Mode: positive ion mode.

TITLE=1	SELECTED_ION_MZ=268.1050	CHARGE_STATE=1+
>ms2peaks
89.9418[4.45]|93.1194[3.19]|136.0620[100.00] "C5H6N5+"|164.0497[7.60]|203.0793[11.30]|219.0914[5.59]|249.9983[3.52]|252.2909[3.85]|259.0780[4.31]
Interpretation: Ion C10H14N5O4+, likely [M+H]+ of C10H13N5O4; structure open. Estimated probability 0.82. Eluted at 1.7 min.
Candidates for C10H13N5O4 [M+H]+, with the chance of each: Adenosine, Nc1ncnc2c1ncn2C1OC(CO)C(O)C1O (0.21); 2-(hydroxymethyl)-5-(2-imino-1H-purin-9-yl)oxolane-3,4-diol, N=c1nc2c(c[nH]1)ncn2C1OC(CO)C(O)C1O (0.07); 2-(6-aminopurin-9-yl)oxane-3,4,5-triol, Nc1ncnc2c1ncn2C1OCC(O)C(O)C1O (0.03); something else (0.69)

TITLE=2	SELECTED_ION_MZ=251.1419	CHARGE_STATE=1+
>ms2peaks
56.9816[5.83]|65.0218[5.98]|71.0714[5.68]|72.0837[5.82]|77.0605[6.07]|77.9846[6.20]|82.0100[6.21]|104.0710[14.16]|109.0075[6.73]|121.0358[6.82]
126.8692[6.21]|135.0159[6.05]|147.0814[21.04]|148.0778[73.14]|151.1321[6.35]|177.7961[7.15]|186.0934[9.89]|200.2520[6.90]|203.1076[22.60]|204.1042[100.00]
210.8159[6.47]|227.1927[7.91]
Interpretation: By mass alone: 104.0710 C4H10NO2+, 77.0605 C3H9O2+. Formula: undetermined. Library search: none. Eluted at 3.8 min.

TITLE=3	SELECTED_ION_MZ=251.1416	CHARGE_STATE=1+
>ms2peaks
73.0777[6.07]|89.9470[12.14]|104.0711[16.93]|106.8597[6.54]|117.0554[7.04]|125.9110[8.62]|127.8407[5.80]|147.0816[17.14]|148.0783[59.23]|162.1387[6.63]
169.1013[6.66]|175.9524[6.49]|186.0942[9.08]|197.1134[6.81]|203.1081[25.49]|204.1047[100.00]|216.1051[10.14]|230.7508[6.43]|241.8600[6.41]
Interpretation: Neutral losses: H2O + NH3 to 216.1051. By mass alone: 169.1013 C13H13+, 117.0554 C5H9O3+, 104.0711 C4H10NO2+. Formula: undetermined. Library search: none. Eluted at 10.2 min.

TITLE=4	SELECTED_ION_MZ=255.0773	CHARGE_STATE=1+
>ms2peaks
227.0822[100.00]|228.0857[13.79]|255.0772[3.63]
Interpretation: Neutral losses: CO to 227.0822. Candidate ion formulas, none certain: C14H11N2O3+ (28% of fragment height). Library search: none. Eluted at 13.4 min.

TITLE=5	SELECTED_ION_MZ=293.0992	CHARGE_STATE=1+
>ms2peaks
126.9552[4.66]|132.0661[34.42] "C5H10NO3+"|151.8383[3.96]|160.0612[100.00] "C6H10NO4+"|165.9746[5.58]|168.9284[4.01]|174.0565[4.78]|180.9916[4.48]|181.1278[4.21]|189.8157[4.89]
219.9272[4.64]|233.1298[4.34]|238.8694[4.45]|247.0932[13.12] "C9H15N2O6+ (loss of CH2O2)"|257.2938[5.63]|267.8488[4.60]|284.0679[20.12]
Interpretation: Ion formula probably C10H17N2O8+. The call may need more than this one scan. Estimated probability 0.68. Eluted at 21.3 min.
Candidates for C10H16N2O8 [M+H]+, with the chance of each: EDTA, O=C(O)CN(CCN(CC(=O)O)CC(=O)O)CC(=O)O (0.48); something else (0.52)

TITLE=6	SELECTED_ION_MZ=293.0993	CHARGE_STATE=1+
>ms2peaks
70.0834[4.80]|101.9688[4.61]|106.0635[6.62]|109.8490[5.15]|112.1053[5.69]|117.9831[5.20]|125.9020[5.15]|132.0662[28.49] "C5H10NO3+"|160.0612[100.00] "C6H10NO4+"|173.1236[5.00]
185.8123[5.36]|188.1967[5.66]|214.9714[5.11]|236.2829[5.11]|243.0692[5.89]|247.0938[13.83] "C9H15N2O6+ (loss of CH2O2)"|251.7202[6.65]|257.2614[4.84]|262.7410[5.40]|284.0664[19.37]
287.9832[5.03]
Interpretation: Ion formula probably C10H17N2O8+. The call may need more than this one scan. Estimated probability 0.51. Eluted at 22.0 min.
Candidates for C10H16N2O8 [M+H]+, with the chance of each: EDTA, O=C(O)CN(CCN(CC(=O)O)CC(=O)O)CC(=O)O (0.35); something else (0.65)

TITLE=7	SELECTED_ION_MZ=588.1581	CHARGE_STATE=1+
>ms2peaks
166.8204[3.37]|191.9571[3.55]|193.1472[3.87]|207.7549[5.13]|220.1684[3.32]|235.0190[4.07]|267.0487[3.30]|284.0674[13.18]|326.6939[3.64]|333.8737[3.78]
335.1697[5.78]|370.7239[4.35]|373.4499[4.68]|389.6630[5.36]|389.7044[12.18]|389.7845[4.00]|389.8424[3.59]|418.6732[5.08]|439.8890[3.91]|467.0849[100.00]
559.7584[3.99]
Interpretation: Candidate ion formulas, none certain: C24H30NO16+ (39% of fragment height). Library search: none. Eluted at 28.1 min.

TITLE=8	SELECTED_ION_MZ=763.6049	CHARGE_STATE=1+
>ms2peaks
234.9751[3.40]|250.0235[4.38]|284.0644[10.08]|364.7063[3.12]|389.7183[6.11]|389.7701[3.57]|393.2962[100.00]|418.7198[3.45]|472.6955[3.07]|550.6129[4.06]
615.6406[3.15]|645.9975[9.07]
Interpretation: Ion formula probably C44H84NaO8+. Another ion of the same compound would help confirm this. Eluted at 34.6 min.

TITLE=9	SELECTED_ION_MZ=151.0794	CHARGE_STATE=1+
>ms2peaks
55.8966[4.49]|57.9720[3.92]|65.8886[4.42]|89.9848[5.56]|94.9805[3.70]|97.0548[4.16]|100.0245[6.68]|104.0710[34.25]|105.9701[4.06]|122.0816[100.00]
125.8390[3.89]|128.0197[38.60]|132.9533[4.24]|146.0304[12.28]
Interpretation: Formula: undetermined. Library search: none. Eluted at 39.4 min.

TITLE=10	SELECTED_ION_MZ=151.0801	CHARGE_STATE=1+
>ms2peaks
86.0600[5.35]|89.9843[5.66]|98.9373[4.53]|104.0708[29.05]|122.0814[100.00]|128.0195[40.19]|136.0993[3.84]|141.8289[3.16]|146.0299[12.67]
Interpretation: Formula: undetermined. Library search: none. Eluted at 39.9 min.

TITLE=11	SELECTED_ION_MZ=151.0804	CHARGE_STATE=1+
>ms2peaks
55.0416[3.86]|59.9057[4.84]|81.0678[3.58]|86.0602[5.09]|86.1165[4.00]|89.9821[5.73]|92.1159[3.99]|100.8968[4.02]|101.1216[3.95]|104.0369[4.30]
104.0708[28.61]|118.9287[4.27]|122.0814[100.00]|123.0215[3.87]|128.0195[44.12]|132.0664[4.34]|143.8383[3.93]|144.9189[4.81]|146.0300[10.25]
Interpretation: Formula: undetermined. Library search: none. Eluted at 41.0 min.

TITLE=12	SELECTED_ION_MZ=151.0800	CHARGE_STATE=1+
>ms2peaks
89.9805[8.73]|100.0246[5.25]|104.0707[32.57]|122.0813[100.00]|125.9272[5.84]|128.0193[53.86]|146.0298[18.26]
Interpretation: Ion formula C5H12NO4+; adduct and structure open. What was isolated is the M+1 isotope of that ion. Estimated probability 0.95. Eluted at 42.8 min.

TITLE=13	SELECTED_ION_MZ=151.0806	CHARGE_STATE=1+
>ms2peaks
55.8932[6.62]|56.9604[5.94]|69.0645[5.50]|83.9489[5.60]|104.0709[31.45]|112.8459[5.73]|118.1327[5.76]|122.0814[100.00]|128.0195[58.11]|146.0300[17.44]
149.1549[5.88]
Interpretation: Formula: undetermined. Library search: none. Eluted at 45.2 min.

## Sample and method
Organism listed for the study: Actinobacteria
Data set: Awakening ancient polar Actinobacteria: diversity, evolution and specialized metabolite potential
